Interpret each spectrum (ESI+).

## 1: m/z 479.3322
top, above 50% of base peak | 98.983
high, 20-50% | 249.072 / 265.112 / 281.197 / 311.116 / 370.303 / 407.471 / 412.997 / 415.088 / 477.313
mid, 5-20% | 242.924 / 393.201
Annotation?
Best ion formula, uncertain: C26H48NaO6+. This scan alone may not settle the call. tR 10.0 min.

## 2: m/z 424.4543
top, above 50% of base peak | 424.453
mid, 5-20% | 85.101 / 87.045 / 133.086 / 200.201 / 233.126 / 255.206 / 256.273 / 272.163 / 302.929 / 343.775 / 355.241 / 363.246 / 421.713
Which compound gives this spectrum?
Best ion formula, uncertain: C28H58NO+. This scan alone may not settle the call. tR 9.9 min.

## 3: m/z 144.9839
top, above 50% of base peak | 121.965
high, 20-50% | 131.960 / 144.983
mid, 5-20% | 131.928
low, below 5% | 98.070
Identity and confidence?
Best ion formula, uncertain: C5H2N2NaS+. This scan alone may not settle the call. Some main peaks are unassigned, so the spectrum may be mixed. tR 10.0 min.

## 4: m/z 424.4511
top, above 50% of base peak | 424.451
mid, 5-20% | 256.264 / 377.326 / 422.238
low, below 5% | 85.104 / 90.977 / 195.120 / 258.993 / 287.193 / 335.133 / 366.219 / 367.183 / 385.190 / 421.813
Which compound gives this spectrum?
Best ion formula, uncertain: C28H58NO+. This scan alone may not settle the call. tR 9.9 min.

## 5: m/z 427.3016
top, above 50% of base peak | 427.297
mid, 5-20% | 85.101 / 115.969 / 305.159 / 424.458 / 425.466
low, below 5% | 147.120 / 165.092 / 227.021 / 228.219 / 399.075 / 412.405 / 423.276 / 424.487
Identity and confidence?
By mass alone: 165.092 C10H13O2+, 85.101 C6H13+. No confident formula. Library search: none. tR 9.9 min.

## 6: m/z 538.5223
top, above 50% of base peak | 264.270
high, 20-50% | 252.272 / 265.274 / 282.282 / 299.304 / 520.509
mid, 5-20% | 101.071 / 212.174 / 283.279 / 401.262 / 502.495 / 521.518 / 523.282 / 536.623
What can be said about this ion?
The ion is C34H68NO3+. tR 9.9 min.

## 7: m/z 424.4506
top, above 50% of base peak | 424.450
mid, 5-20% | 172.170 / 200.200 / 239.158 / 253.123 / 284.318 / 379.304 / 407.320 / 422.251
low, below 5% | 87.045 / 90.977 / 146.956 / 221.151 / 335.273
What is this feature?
Best ion formula, uncertain: C28H58NO+. This scan alone may not settle the call. tR 9.9 min.

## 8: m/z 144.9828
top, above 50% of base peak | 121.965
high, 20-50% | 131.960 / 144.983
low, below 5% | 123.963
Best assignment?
Reads as inorganic or metal-containing ion. tR 9.9 min.

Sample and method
Sample origin: Homo sapiens
Acquired on: maXis
Study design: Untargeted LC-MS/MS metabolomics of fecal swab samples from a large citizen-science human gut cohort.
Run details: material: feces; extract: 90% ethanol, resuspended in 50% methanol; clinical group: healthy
Project: AmericanGut3K dataset
Tags: Fecal
Accession: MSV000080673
